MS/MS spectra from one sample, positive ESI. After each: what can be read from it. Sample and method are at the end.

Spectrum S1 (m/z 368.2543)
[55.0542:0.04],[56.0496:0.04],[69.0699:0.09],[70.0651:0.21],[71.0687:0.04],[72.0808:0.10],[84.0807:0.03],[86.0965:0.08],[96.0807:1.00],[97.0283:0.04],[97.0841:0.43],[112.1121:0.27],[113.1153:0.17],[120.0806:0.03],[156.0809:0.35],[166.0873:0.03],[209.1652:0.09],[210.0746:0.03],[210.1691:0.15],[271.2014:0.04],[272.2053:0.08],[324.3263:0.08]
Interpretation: Ion C19H34N3O4+, likely [M+H]+ of C19H33N3O4; structure open. This scan alone may not settle the call. Confidence 0.86. tR 93 s. Collision energy 50.
Assigned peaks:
- m/z 69.0699 C5H9+
- m/z 70.0651 C4H8N+
- m/z 72.0808 C4H10N+
- m/z 86.0965 C5H12N+
- m/z 96.0807 C6H10N+
- m/z 112.1121 C7H14N+
- m/z 156.0809 C11H10N+
- m/z 209.1652 C12H21N2O+
- m/z 271.2014 C14H27N2O3+ loss of C5H7NO

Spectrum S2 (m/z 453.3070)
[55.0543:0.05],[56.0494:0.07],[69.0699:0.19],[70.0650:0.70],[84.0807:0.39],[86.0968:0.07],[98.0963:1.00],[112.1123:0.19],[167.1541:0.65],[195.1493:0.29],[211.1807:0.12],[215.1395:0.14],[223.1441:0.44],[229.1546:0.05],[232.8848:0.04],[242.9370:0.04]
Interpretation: Best ion formula, uncertain: C23H41N4O5+. Confidence 0.69. tR 94 s. Collision energy 50.
Assigned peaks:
- m/z 55.0543 C4H7+
- m/z 56.0494 C3H6N+
- m/z 69.0699 C5H9+
- m/z 70.0650 C4H8N+
- m/z 84.0807 C5H10N+
- m/z 86.0968 C5H12N+
- m/z 98.0963 C6H12N+
- m/z 112.1123 C7H14N+
- m/z 167.1541 C10H19N2+
- m/z 195.1493 C11H19N2O+
- m/z 211.1807 C12H23N2O+
- m/z 215.1395 C10H19N2O3+
- m/z 223.1441 C12H19N2O2+
- m/z 229.1546 C11H21N2O3+

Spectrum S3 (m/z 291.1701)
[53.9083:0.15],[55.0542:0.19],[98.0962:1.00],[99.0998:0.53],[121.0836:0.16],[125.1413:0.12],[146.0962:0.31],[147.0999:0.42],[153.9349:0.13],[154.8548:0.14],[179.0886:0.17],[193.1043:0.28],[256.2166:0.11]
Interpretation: The ion is C16H23N2O3+. This scan alone may not settle the call. Much of the strong signal is not assigned to this ion. tR 95 s. Collision energy 50.

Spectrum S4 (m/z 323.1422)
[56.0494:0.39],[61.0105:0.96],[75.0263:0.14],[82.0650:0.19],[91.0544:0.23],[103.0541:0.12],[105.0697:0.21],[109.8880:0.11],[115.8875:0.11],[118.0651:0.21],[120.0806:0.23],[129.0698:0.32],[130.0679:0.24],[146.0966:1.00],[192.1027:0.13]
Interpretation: Ion C16H23N2O3S+, likely [M+H]+ of C16H22N2O3S; structure open. Likely class: Carboxylic acids and derivatives. Confidence 0.76. tR 95 s. Collision energy 50.
Assigned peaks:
- m/z 56.0494 C3H6N+
- m/z 61.0105 C2H5S+
- m/z 75.0263 C3H7S+
- m/z 82.0650 C5H8N+
- m/z 91.0544 C7H7+
- m/z 103.0541 C8H7+
- m/z 105.0697 C8H9+
- m/z 118.0651 C8H8N+
- m/z 120.0806 C8H10N+
- m/z 129.0698 C10H9+
- m/z 130.0679 C6H12NS+
- m/z 146.0966 C10H12N+

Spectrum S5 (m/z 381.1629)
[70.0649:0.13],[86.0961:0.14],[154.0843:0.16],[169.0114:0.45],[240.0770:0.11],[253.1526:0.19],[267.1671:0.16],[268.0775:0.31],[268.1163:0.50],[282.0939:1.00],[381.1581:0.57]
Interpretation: Fragments with one fitting formula: 86.0961 C5H12N+, 70.0649 C4H8N+. No formula scored well. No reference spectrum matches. tR 98 s. Collision energy 50.

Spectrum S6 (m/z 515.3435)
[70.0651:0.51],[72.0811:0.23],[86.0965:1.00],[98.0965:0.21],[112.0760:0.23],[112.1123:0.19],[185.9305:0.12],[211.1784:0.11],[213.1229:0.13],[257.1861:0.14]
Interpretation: Fragments with one fitting formula: 112.1123 C7H14N+, 112.0760 C6H10NO+, 98.0965 C6H12N+, 86.0965 C5H12N+, 72.0811 C4H10N+, 70.0651 C4H8N+. Ranked ion formulas (unconfirmed): C25H47N4O7+ (86% of fragment height). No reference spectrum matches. tR 99 s. Collision energy 50.

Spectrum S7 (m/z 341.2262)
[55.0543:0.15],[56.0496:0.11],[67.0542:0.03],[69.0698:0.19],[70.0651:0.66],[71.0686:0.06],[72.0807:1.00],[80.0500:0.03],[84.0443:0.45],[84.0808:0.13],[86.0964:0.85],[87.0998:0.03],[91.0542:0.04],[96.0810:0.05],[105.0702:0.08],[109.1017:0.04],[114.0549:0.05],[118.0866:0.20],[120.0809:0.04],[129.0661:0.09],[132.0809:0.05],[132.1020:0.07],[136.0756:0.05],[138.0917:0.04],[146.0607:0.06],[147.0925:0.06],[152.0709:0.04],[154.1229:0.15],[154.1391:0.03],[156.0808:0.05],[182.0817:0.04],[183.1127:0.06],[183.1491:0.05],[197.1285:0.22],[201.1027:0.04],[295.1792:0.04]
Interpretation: Best ion formula, uncertain: C17H30N3O4+. What was isolated is the M+1 isotope of that ion. Confidence 0.64. The spectrum may be mixed. tR 101 s. Collision energy 50.

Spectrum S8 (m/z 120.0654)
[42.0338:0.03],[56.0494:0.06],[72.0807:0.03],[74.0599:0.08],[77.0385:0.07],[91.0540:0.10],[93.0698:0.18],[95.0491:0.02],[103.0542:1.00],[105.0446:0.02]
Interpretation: The ion is C4H10NO3+. The spectrum may be mixed. tR 101 s. Collision energy 50.

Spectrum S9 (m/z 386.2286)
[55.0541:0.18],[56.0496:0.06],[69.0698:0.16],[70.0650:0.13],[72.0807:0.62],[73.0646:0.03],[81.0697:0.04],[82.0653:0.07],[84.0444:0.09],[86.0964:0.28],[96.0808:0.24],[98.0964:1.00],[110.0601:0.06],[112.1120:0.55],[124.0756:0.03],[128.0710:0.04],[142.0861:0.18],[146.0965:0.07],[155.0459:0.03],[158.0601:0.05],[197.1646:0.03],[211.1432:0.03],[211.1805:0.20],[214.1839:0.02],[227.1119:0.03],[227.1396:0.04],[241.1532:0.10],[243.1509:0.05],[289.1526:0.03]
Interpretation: Best ion formula, uncertain: C18H32N3O6+. Confidence 0.61. tR 102 s. Collision energy 50.
Assigned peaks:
- m/z 55.0541 C4H7+
- m/z 56.0496 C3H6N+
- m/z 69.0698 C5H9+
- m/z 70.0650 C4H8N+
- m/z 72.0807 C4H10N+
- m/z 82.0653 C5H8N+
- m/z 84.0444 C4H6NO+
- m/z 86.0964 C5H12N+
- m/z 96.0808 C6H10N+
- m/z 98.0964 C6H12N+
- m/z 110.0601 C6H8NO+
- m/z 112.1120 C7H14N+
- m/z 142.0861 C7H12NO2+
- m/z 146.0965 C10H12N+
- m/z 158.0601 C10H8NO+
- m/z 211.1805 C12H23N2O+

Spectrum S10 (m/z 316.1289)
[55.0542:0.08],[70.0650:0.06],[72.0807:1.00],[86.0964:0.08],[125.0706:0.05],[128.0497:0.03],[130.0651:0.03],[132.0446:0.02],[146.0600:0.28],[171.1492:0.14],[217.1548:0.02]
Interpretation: Best ion formula, uncertain: C16H18N3O4+. Confidence 0.75. The spectrum may be mixed. tR 103 s. Collision energy 50.
Assigned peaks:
- m/z 55.0542 C4H7+
- m/z 70.0650 C4H8N+
- m/z 72.0807 C4H10N+
- m/z 86.0964 C5H12N+
- m/z 125.0706 C6H9N2O+
- m/z 146.0600 C9H8NO+
Structure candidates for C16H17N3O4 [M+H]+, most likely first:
- Asperochramide D, O=C1NC(CC2(O)C(=O)Nc3ccccc32)C(=O)N2CCCC12, p=0.19
- none of these, p=0.81

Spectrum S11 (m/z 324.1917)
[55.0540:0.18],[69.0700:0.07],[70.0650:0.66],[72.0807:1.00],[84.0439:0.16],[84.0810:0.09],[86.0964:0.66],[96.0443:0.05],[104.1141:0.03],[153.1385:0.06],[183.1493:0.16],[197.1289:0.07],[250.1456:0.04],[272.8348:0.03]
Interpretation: Best ion formula, uncertain: C16H26N3O4+. Confidence 0.53. tR 103 s. Collision energy 50.
Assigned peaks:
- m/z 55.0540 C4H7+
- m/z 69.0700 C5H9+
- m/z 70.0650 C4H8N+
- m/z 72.0807 C4H10N+
- m/z 84.0439 C4H6NO+
- m/z 84.0810 C5H10N+
- m/z 86.0964 C5H12N+
- m/z 96.0443 C5H6NO+
- m/z 153.1385 C9H17N2+
- m/z 183.1493 C10H19N2O+
- m/z 197.1289 C10H17N2O2+

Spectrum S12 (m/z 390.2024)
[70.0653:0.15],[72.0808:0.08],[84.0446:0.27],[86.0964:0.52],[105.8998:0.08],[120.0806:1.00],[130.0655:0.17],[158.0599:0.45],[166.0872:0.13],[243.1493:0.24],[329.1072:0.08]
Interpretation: Ranked ion formulas (unconfirmed): C20H28N3O5+ (83% of fragment height). The first would be C20H27N3O5 as [M+H]+. Under C20H28N3O5+: peaks explained: 243.1493 C15H19N2O+, 158.0599 C10H8NO+, 130.0655 C9H8N+, 120.0806 C8H10N+, 86.0964 C5H12N+, 84.0446 C4H6NO+, 72.0808 C4H10N+, 70.0653 C4H8N+. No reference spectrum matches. tR 103 s. Collision energy 50.

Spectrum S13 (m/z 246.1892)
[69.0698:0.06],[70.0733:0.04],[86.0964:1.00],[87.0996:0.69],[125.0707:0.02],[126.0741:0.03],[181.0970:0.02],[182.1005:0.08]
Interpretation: [M+H]+ of C12H24N2O3; a weak lead is H-Leu-Ile-OH, CCC(C)C(NC(=O)C(N)CC(C)C)C(=O)O or something close to it. What was isolated is the M+1 isotope of that ion. Confidence 0.54. tR 104 s. Collision energy 50.

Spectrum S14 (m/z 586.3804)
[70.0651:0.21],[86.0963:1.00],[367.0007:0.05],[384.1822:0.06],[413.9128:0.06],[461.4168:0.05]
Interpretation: Fragments with one fitting formula: 86.0963 C5H12N+, 70.0651 C4H8N+. No formula scored well. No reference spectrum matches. tR 107 s. Collision energy 50.

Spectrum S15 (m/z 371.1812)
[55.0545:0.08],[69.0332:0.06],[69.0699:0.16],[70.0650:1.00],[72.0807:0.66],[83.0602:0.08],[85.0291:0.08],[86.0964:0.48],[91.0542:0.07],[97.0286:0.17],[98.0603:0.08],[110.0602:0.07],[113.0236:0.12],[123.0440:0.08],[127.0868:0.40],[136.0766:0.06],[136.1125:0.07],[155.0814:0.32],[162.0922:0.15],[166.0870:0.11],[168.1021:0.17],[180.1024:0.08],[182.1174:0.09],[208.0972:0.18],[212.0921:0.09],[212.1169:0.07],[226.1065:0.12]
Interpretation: Best ion formula, uncertain: C17H27N2O7+. Confidence 0.57. tR 107 s. Collision energy 50.
Assigned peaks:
- m/z 55.0545 C4H7+
- m/z 69.0332 C4H5O+
- m/z 69.0699 C5H9+
- m/z 70.0650 C4H8N+
- m/z 72.0807 C4H10N+
- m/z 83.0602 C4H7N2+
- m/z 85.0291 C4H5O2+
- m/z 86.0964 C5H12N+
- m/z 91.0542 C7H7+
- m/z 97.0286 C5H5O2+
- m/z 98.0603 C5H8NO+
- m/z 110.0602 C6H8NO+
- m/z 113.0236 C5H5O3+
- m/z 123.0440 C7H7O2+
- m/z 127.0868 C6H11N2O+
- m/z 136.1125 C9H14N+
- m/z 155.0814 C7H11N2O2+
- m/z 162.0922 C10H12NO+
- m/z 166.0870 C9H12NO2+
- m/z 168.1021 C9H14NO2+
- m/z 180.1024 C10H14NO2+
- m/z 182.1174 C10H16NO2+
- m/z 208.0972 C11H14NO3+
- m/z 212.0921 C10H14NO4+
- m/z 226.1065 C11H16NO4+

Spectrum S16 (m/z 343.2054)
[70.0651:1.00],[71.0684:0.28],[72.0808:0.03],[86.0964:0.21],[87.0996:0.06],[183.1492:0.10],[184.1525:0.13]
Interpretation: Ion C16H28N3O5+, likely [M+H]+ of C16H27N3O5; structure open. What was isolated is the M+1 isotope of that ion. Confidence 0.91. The spectrum may be mixed. tR 107 s. Collision energy 50.

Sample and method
Mass spectrometer: Thermo Orbitrap Exploris 240
Run type: pooled QC
Sample: material: Bacterial cells
Title: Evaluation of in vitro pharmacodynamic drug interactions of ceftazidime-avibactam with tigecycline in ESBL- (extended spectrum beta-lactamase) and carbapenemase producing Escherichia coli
